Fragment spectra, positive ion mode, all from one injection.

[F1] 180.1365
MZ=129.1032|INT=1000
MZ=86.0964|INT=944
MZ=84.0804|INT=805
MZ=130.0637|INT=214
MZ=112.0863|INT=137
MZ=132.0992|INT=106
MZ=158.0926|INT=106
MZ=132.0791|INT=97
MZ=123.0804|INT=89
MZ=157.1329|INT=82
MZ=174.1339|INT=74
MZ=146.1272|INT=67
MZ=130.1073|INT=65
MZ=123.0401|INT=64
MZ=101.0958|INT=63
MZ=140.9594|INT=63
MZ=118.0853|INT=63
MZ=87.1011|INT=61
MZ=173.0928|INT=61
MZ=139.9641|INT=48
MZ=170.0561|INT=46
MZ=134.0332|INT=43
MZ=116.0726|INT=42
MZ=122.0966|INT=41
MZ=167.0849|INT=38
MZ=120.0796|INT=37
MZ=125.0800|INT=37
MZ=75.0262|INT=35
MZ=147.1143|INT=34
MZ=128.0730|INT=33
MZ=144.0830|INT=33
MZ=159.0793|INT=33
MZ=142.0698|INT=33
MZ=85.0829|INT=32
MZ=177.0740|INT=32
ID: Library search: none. No formula scored well. By mass alone: 86.0964 C5H12N+, 84.0804 C5H10N+. Often a marker: 86.0964 (leucine or isoleucine immonium), 84.0804 (lysine or pipecolate immonium); isomers are possible. tR 1.0 min.

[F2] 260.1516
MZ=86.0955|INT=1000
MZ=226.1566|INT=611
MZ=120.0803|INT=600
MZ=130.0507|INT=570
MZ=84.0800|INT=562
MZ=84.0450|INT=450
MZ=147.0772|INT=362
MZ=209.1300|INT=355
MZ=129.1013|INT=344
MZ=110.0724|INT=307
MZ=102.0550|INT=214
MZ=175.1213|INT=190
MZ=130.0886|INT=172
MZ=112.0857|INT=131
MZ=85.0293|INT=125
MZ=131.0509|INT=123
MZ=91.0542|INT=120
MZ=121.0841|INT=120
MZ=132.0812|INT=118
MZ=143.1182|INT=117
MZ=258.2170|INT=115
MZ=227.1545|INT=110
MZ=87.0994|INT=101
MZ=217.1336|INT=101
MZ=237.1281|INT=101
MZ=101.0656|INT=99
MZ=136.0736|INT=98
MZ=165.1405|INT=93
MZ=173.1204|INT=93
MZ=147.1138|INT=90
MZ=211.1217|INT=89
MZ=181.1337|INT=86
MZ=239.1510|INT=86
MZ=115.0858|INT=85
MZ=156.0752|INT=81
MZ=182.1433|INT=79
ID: Ion formula probably C12H22NO5+. The call may need more than this one scan. tR 1.0 min.

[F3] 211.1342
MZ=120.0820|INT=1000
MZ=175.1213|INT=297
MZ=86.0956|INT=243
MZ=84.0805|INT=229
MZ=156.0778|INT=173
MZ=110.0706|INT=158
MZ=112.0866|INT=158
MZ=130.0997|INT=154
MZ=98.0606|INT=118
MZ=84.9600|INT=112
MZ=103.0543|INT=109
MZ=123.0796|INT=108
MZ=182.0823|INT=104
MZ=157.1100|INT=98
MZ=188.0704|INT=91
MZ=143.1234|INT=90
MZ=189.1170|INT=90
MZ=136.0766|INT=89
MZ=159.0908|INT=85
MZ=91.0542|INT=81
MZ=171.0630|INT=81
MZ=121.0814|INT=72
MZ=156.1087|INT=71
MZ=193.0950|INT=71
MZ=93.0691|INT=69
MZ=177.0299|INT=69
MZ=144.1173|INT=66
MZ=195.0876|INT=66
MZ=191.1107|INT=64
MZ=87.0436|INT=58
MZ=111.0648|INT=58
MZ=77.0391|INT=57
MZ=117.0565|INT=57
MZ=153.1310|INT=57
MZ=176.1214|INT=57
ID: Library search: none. No formula scored well. By mass alone: 136.0766 C8H10NO+, 91.0542 C7H7+, 87.0436 C4H7O2+, 77.0391 C6H5+. tR 1.0 min.

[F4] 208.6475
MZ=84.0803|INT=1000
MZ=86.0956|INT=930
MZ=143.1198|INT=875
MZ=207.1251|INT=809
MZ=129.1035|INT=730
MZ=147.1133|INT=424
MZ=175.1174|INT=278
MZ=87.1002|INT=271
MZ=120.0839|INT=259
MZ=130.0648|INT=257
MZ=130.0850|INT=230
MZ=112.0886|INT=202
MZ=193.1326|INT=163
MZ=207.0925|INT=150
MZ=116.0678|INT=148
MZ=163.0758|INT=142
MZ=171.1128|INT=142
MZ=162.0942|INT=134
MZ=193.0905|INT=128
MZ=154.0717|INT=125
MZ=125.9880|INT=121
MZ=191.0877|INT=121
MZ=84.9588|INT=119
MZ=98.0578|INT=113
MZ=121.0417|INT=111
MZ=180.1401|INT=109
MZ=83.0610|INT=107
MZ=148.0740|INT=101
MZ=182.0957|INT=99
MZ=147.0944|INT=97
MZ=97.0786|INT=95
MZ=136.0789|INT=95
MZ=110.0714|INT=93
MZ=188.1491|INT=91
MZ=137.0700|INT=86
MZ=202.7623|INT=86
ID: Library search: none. No formula scored well. tR 1.0 min.

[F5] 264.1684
MZ=86.0964|INT=1000 [C5H12N+]
MZ=84.0807|INT=607 [C5H10N+]
MZ=187.1072|INT=401
MZ=264.1699|INT=377 [precursor]
MZ=202.0972|INT=287
MZ=248.1008|INT=260
MZ=175.1196|INT=245
MZ=84.0439|INT=240 [C4H6NO+]
MZ=129.1011|INT=206
MZ=144.0811|INT=178 [C10H10N+]
MZ=110.0705|INT=152
MZ=112.0859|INT=128
MZ=93.0448|INT=126 [C5H5N2+]
MZ=136.0783|INT=126
MZ=220.1093|INT=122
MZ=188.1130|INT=115
MZ=102.0527|INT=107
MZ=120.0829|INT=96
MZ=221.1147|INT=96
MZ=229.1561|INT=96
MZ=123.1162|INT=93 [C9H15+]
MZ=119.0578|INT=89 [C5H8N2Na+]
MZ=177.0927|INT=89
MZ=240.1397|INT=89
MZ=130.0681|INT=84
MZ=115.0827|INT=83
MZ=95.0636|INT=80
MZ=96.0414|INT=78 [C3H7NNaO+]
MZ=104.0549|INT=77
MZ=98.0591|INT=62
MZ=113.0630|INT=62
MZ=129.0692|INT=60 [C10H9+]
MZ=85.0323|INT=59
MZ=101.1080|INT=59 [C5H13N2+]
MZ=108.0423|INT=55 [C4H7NNaO+]
MZ=150.0733|INT=55
ID: Ion C12H23N3NaO2+, likely [M+Na]+ of C12H23N3O2; structure open. This ion alone may not settle the call. Estimated probability 0.81. tR 1.0 min.

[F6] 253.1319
MZ=84.0810|INT=1000 [C5H10N+]
MZ=253.1308|INT=976 [precursor]
MZ=120.0808|INT=624 [C8H10N+]
MZ=195.1128|INT=442 [C10H15N2O2+ (CH2N2O lost)]
MZ=175.1239|INT=408
MZ=137.0464|INT=385 [C5H5N4O+]
MZ=148.1107|INT=327
MZ=156.0765|INT=302 [C6H10N3O2+ (C5H7NO lost)]
MZ=86.0969|INT=301 [C5H12N+]
MZ=129.1042|INT=301
MZ=110.0710|INT=285 [C5H8N3+]
MZ=238.1222|INT=213
MZ=166.0880|INT=210
MZ=122.0979|INT=191
MZ=147.1106|INT=180
MZ=88.0375|INT=153
MZ=138.0597|INT=145
MZ=236.1134|INT=139
MZ=134.0574|INT=133
MZ=230.1453|INT=120
MZ=191.1205|INT=112
MZ=122.0782|INT=111
MZ=176.1069|INT=109
MZ=131.0734|INT=108 [C9H9N+•]
MZ=132.0823|INT=106
MZ=232.1445|INT=102
MZ=154.0696|INT=99
MZ=193.1319|INT=99
MZ=133.0865|INT=96
MZ=226.1510|INT=96
MZ=93.0456|INT=94 [C5H5N2+]
MZ=153.1045|INT=92
MZ=97.0626|INT=91
MZ=200.0655|INT=91
MZ=157.1055|INT=89
MZ=209.1341|INT=89
ID: Ion formula probably C11H17N4O3+. A better scan would help confirm this. Estimated probability 0.78. tR 1.0 min.

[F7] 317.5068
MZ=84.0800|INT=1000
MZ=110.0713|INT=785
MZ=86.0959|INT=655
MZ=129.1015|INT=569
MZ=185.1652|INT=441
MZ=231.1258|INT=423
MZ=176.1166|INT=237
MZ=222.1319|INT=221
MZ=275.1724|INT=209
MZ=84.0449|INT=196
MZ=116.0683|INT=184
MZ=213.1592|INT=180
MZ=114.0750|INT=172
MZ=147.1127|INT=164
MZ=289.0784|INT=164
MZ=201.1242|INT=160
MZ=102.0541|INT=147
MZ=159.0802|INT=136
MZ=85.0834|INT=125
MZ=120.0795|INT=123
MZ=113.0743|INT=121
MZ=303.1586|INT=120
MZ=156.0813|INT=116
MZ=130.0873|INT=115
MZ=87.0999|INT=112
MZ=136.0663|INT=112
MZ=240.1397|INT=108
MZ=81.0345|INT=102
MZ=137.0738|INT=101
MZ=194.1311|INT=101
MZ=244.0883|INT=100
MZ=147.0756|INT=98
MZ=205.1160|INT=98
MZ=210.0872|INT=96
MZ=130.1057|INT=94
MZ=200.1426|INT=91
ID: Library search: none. No formula scored well. By mass alone: 102.0541 C4H8NO2+, 86.0959 C5H12N+, 84.0800 C5H10N+, 84.0449 C4H6NO+, 81.0345 C5H5O+. Often a marker: 86.0959 (leucine or isoleucine immonium), 84.0800 (lysine or pipecolate immonium), 84.0449 (glutamate or glutamine fragment); isomers are possible. tR 1.0 min.

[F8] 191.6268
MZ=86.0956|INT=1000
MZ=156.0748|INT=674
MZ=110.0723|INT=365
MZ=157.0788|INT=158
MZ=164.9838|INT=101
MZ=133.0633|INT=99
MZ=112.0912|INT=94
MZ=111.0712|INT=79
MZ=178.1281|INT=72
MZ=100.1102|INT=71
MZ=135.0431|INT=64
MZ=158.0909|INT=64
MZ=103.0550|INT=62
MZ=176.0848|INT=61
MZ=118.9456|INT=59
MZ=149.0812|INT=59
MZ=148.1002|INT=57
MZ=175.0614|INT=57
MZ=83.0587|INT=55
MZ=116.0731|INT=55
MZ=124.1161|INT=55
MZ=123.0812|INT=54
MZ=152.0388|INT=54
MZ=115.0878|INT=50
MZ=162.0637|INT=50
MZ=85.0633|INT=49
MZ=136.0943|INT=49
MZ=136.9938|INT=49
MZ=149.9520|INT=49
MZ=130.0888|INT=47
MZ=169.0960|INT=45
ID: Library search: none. No formula scored well. tR 1.0 min.

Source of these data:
Source: Eggerthella lenta
Mass spectrometer: maXis
Preparation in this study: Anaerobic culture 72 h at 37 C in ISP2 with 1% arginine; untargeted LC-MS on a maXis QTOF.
This injection: setting: anaerobic, 37 C; strain: 11C; method: maXis; medium: ISP2 with 1% arginine; time: 72 h
Project: UCSF E lenta cultures of 30 isolates
